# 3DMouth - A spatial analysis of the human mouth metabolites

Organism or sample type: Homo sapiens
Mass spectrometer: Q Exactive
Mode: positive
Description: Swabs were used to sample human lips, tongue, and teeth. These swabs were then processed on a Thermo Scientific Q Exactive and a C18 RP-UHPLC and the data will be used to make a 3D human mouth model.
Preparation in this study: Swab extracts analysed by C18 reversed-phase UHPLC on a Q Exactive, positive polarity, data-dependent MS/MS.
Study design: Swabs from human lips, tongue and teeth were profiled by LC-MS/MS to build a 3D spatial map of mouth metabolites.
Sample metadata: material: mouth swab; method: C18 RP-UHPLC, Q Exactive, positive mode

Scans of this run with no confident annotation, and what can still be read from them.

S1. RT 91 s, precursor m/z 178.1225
{"peaks": {"91.0546": [16, "C7H7+ (loss of C4H9NO)"], "105.0350": [3, "C7H5O+ (loss of C4H11N)"], "119.0493": [49, "C8H7O+ (loss of C3H9N)"], "120.0526": 6, "123.0932": 3, "135.0555": 3, "137.0709": 15, "149.0729": 5, "155.9768": 5, "161.0706": 9, "163.0501": 13, "172.9524": 9, "174.9848": 12, "178.1224": [100, "C11H16NO+ (precursor)"]}}
Best ion formula, uncertain: C11H16NO+.

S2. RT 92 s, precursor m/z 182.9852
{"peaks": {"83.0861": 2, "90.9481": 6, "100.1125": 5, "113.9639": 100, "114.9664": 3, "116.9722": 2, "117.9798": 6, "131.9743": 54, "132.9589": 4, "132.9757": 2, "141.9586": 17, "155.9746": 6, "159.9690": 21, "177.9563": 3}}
Reads as inorganic or metal-containing ion.

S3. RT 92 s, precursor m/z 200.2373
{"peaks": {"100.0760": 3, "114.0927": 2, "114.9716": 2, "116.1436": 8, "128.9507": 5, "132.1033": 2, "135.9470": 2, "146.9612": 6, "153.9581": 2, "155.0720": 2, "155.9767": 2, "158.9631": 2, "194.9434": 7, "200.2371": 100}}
Best ion formula, uncertain: C13H30N+. A better scan would help confirm this.

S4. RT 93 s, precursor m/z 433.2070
{"peaks": {"83.0497": [7, "C5H7O+"], "111.0443": [14, "C6H7O2+"], "127.0755": [4, "C7H11O2+"], "129.0547": [5, "C6H9O3+"], "155.0702": 100, "156.0735": 10, "173.0807": 20, "174.0842": 3, "199.0966": 2, "217.1069": [15, "C10H17O5+"], "261.1327": 3, "389.1803": [8, "C18H29O9+ (loss of C2H4O)"], "390.1824": 2, "433.2067": [30, "C20H33O10+ (precursor)"]}}
[M+H]+ of C20H32O10; best candidate, uncertain: 1,4,7,14,17,20-hexaoxacyclohexacosane-8,13,21,26-tetrone, O=C1CCCCC(=O)OCCOCCOC(=O)CCCCC(=O)OCCOCCO1. Class: Carboxylic acids and derivatives.
Structure candidates for C20H32O10 [M+H]+, most likely first: 1,4,7,14,17,20-hexaoxacyclohexacosane-8,13,21,26-tetrone, O=C1CCCCC(=O)OCCOCCOC(=O)CCCCC(=O)OCCOCCO1 67% | other 33%

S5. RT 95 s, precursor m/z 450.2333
{"peaks": {"83.0499": [4, "C5H7O+"], "111.0442": [13, "C6H7O2+"], "127.0768": 3, "129.0555": 3, "155.0701": 100, "156.0757": 9, "173.0806": 27, "199.0995": 2, "217.1066": [20, "C10H17O5+"], "389.1820": [13, "C18H29O9+ (loss of C2H7NO)"], "433.2064": [83, "C20H33O10+ (loss of NH3)"], "434.2108": 21, "435.2177": 3}}
[M+NH4]+ of C20H32O10, probably 1,4,7,14,17,20-hexaoxacyclohexacosane-8,13,21,26-tetrone, O=C1CCCCC(=O)OCCOCCOC(=O)CCCCC(=O)OCCOCCO1. Class: Carboxylic acids and derivatives.
Structure candidates for C20H32O10 [M+NH4]+, most likely first: 1,4,7,14,17,20-hexaoxacyclohexacosane-8,13,21,26-tetrone, O=C1CCCCC(=O)OCCOCCOC(=O)CCCCC(=O)OCCOCCO1 74% | other 26%

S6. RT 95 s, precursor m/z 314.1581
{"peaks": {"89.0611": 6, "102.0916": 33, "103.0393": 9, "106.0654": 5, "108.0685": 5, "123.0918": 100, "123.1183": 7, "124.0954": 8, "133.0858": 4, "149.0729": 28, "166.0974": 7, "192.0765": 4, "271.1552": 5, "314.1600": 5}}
Best ion formula, uncertain: C15H24NO6+. The call may need more than this one scan. Some main peaks are unassigned, so the spectrum may be mixed.

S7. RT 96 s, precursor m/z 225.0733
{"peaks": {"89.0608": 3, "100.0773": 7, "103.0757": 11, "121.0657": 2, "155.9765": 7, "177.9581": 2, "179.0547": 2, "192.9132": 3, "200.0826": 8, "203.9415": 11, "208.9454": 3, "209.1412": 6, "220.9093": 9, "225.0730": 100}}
Composition C9H14NaO5+; not identified further. This ion alone may not settle the call.

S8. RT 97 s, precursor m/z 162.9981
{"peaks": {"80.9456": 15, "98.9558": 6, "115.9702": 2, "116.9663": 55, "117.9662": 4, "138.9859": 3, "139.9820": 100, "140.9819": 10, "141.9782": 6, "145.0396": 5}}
Reads as inorganic or metal-containing ion.

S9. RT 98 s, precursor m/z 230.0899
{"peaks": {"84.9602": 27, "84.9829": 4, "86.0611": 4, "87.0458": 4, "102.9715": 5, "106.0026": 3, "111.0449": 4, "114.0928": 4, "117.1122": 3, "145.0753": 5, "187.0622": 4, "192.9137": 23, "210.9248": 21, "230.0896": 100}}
Composition C10H13N3NaO2+; not identified further. This ion alone may not settle the call.

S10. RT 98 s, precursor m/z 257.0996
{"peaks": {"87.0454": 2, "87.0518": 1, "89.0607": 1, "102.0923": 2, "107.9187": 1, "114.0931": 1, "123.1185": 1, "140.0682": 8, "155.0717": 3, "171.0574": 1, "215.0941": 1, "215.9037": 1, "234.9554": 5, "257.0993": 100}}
Composition C10H18NaO6+; not identified further. This ion alone may not settle the call.

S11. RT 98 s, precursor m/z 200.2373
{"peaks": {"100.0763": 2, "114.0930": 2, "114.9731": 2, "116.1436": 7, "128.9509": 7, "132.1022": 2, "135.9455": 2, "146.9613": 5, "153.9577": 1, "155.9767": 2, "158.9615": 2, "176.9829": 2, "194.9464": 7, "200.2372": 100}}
Composition C13H30N+; not identified further. A better scan would help confirm this.

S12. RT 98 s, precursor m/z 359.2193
{"peaks": {"106.0665": 3, "123.0918": [100, "C7H11N2+"], "124.0955": 9, "149.0730": [23, "C8H9N2O+"], "166.0999": 10, "167.1204": 6, "192.0801": 3, "271.1557": [9, "C15H19N4O+ (loss of C3H8N2O)"], "314.1605": [38, "C16H20N5O2+ (loss of C2H7N)"], "315.1695": 7}}
Best ion formula, uncertain: C18H27N6O2+.

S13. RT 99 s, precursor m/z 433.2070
{"peaks": {"83.0497": [7, "C5H7O+"], "111.0443": [14, "C6H7O2+"], "113.0599": 3, "127.0755": [5, "C7H11O2+"], "129.0547": 4, "155.0702": 100, "156.0735": 10, "173.0808": 22, "174.0843": 2, "199.0964": 2, "217.1069": [15, "C10H17O5+"], "261.1334": 2, "389.1804": [8, "C18H29O9+ (loss of C2H4O)"], "433.2067": [33, "C20H33O10+ (precursor)"]}}
[M+H]+ of C20H32O10; best candidate, uncertain: 1,4,7,14,17,20-hexaoxacyclohexacosane-8,13,21,26-tetrone, O=C1CCCCC(=O)OCCOCCOC(=O)CCCCC(=O)OCCOCCO1. Class: Carboxylic acids and derivatives.
Structure candidates for C20H32O10 [M+H]+, most likely first: 1,4,7,14,17,20-hexaoxacyclohexacosane-8,13,21,26-tetrone, O=C1CCCCC(=O)OCCOCCOC(=O)CCCCC(=O)OCCOCCO1 67% | other 33%

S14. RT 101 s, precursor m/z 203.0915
{"peaks": {"83.0497": [35, "C5H7O+ (loss of C4H8O4)"], "101.0601": [79, "C5H9O2+ (loss of C4H6O3)"], "102.0634": 5, "111.0443": [100, "C6H7O2+ (loss of C3H8O3)"], "112.0476": 8, "123.0806": [7, "C8H11O+ (loss of CH4O4)"], "129.0547": [87, "C6H9O3+ (loss of C3H6O2)"], "130.0580": 7, "139.0755": 4, "147.0652": [29, "C6H11O4+ (loss of C3H4O)"], "157.0859": [5, "C8H13O3+ (loss of CH2O2)"], "185.0810": 3, "187.0501": 6, "203.0914": [63, "C9H15O5+ (precursor)"]}}
Ion C9H15O5+, likely [M+H]+ of C9H14O5; structure open.
Structure candidates, most likely first: 6-(2,3-dihydroxypropoxy)-6-oxohexanoic acid, O=C(O)CCCCC(=O)OCC(O)CO as [M+H-H2O]+ 9% | 6-(oxiran-2-ylmethoxy)-6-oxohexanoic acid, O=C(O)CCCCC(=O)OCC1CO1 as [M+H]+ 3% | O=C1CCCCC(=O)OCC(O)CO1 as [M+H]+ (in silico) 3% | other 85%

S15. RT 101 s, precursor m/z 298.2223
{"peaks": {"87.0455": [15, "C4H7O2+"], "89.0602": [66, "C4H9O2+"], "103.0406": [28, "C4H7O3+ (loss of C9H25NO3)"], "103.0757": [57, "C5H11O2+ (loss of C8H21NO4)"], "109.0763": 13, "123.0918": 16, "133.0859": 57, "147.1035": [25, "C7H15O3+ (loss of C6H17NO3)"], "149.0729": 14, "253.1644": [100, "C11H25O6+ (loss of C2H7N)"], "254.1723": 17, "263.1131": 12, "283.1753": 16, "298.2219": [21, "C13H32NO6+ (precursor)"]}}
Best ion formula, uncertain: C13H32NO6+.
